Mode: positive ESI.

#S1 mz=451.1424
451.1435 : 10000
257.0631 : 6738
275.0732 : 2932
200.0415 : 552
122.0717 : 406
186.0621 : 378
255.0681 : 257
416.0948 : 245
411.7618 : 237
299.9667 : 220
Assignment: Small ions: 122.0717 C6H8N3+. Candidate ion formulas, none certain: C14H23N6O11+ 0.15. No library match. Retention 416 s.

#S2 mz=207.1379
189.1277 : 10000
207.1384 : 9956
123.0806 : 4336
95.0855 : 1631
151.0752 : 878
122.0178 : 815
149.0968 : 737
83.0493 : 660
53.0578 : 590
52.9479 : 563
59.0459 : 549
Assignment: Tentative composition C13H19O2+. This spectrum alone may not be enough to confirm it. Estimated probability 0.84. Retention 967 s.
Peaks:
m/z 207.1384 precursor
m/z 189.1277 C13H17O+ (loss of H2O)
m/z 151.0752 C9H11O2+ (loss of C4H8)
m/z 149.0968 C10H13O+ (loss of C3H6O)
m/z 123.0806 C8H11O+ (loss of C5H8O)
m/z 95.0855 C7H11+ (loss of C6H8O2)
m/z 83.0493 C5H7O+ (loss of C8H12O)

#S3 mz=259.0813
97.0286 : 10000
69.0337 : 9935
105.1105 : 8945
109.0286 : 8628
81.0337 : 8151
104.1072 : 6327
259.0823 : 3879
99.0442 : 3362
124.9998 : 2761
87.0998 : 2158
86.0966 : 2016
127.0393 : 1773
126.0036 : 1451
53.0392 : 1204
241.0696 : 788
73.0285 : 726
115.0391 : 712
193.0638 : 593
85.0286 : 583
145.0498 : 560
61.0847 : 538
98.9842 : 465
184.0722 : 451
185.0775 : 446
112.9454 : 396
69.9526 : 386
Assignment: Mass differences fit C5H8O4 to 127.0393, C6H10O5 to 97.0286. Small ions: 145.0498 C6H9O4+, 127.0393 C6H7O3+, 115.0391 C5H7O3+, 109.0286 C6H5O2+, 99.0442 C5H7O2+, 97.0286 C5H5O2+, 85.0286 C4H5O2+, 81.0337 C5H5O+, 73.0285 C3H5O2+, 69.0337 C4H5O+. No confident formula. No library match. Retention 80 s.

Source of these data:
Organism or sample type: Camellia sinensis
Instrument: Thermo Q-Exactive Focus
Study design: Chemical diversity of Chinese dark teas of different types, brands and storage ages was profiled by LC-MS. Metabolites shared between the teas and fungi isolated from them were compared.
Treatment: Qingzhuan brick tea
Factory: Xinding Biological Technology Co. Ltd
Material: dark tea leaves
Time: 2 years storage
Data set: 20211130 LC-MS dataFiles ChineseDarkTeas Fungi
